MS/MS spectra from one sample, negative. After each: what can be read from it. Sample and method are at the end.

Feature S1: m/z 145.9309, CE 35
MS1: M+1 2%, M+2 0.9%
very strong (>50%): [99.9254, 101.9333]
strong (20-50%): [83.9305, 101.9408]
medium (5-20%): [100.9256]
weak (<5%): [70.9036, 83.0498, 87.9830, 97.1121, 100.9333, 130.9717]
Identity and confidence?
Reads as inorganic or metal-containing ion. RT 2.8 min.

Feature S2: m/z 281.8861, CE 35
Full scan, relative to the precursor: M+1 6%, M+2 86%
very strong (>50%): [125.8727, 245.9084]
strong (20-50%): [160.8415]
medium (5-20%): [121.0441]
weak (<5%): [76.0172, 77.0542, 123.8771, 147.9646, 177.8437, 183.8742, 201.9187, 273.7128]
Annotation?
Reads as inorganic or metal-containing ion. RT 2.8 min.

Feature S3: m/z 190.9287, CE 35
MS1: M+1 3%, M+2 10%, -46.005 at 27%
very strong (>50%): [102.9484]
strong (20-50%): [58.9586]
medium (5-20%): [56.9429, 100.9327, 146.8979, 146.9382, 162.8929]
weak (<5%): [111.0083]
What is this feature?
Reads as inorganic or metal-containing ion. RT 2.8 min.

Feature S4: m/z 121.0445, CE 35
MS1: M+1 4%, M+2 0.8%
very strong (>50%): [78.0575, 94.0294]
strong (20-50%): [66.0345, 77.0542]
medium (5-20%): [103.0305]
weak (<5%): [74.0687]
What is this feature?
Precursor loses CO2 to 77.0542. RT 2.8 min.

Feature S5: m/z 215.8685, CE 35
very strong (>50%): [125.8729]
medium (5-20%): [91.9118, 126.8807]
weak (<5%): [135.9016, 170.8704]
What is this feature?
Reads as inorganic or metal-containing ion. RT 2.8 min.

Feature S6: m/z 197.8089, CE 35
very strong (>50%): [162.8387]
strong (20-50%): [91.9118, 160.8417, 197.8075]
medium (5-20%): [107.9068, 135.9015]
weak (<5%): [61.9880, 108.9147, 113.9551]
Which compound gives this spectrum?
Reads as inorganic or metal-containing ion. RT 2.8 min.

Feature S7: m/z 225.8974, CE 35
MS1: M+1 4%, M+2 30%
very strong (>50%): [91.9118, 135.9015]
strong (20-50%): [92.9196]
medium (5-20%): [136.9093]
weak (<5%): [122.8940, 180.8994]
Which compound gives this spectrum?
Reads as inorganic or metal-containing ion. RT 2.8 min.

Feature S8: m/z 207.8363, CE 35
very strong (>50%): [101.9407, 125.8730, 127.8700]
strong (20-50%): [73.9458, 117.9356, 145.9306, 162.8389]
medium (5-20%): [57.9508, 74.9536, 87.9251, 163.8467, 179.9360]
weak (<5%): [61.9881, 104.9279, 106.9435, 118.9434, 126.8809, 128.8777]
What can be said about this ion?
Reads as inorganic or metal-containing ion. The spectrum may be mixed. RT 2.8 min.

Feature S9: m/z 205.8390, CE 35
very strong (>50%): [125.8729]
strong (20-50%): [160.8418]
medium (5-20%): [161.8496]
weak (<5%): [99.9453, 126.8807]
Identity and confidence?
Reads as inorganic or metal-containing ion. RT 2.8 min.

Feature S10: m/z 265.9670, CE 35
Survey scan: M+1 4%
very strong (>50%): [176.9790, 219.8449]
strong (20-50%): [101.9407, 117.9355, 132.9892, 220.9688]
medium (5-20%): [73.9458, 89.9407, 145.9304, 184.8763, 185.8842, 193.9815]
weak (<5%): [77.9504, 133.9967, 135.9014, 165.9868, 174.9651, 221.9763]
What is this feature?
Reads as inorganic or metal-containing ion. RT 2.8 min.

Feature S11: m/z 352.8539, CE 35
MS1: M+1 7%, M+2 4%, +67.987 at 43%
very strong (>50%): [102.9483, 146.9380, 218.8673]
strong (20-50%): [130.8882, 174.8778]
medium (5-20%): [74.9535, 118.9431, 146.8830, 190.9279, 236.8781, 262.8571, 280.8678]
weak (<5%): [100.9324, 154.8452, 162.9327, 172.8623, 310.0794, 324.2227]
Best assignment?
Reads as inorganic or metal-containing ion. RT 2.8 min.

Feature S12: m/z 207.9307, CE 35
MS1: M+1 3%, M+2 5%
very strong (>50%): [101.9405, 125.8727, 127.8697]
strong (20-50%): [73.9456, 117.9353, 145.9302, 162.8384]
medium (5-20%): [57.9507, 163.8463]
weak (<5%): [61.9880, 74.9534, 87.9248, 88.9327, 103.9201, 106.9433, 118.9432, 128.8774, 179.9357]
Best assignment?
Reads as inorganic or metal-containing ion. RT 2.8 min.

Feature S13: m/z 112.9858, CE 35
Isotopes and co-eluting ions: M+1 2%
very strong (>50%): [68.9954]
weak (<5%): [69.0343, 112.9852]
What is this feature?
Likely Trifluoroacetic acid, O=C(O)C(F)(F)F (C2HF3O2, [M-H]-). Class: Carboxylic acids and derivatives. This scan alone may not settle the call. RT 2.8 min.
Chance of each structure for C2HF3O2 [M-H]-: Trifluoroacetic acid, O=C(O)C(F)(F)F (0.77); not listed (0.23)
Fragment ions: 112.9852 precursor; 68.9954 CF3-

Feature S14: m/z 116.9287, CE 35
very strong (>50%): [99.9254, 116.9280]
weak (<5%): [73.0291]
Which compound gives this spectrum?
Reads as inorganic or metal-containing ion. This scan alone may not settle the call. RT 2.8 min.

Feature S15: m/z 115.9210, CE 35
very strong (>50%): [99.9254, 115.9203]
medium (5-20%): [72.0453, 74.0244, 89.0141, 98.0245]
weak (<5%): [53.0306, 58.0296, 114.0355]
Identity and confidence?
No annotation. RT 2.8 min.

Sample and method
Organism or sample type: Homo sapiens
MS platform: Thermo Orbitrap Fusion Lumos Tribrid
Method: reversed-phase negative mode
Material: pre-infusion CD19 CAR-T cells
Clinical group: leukemia
Sample: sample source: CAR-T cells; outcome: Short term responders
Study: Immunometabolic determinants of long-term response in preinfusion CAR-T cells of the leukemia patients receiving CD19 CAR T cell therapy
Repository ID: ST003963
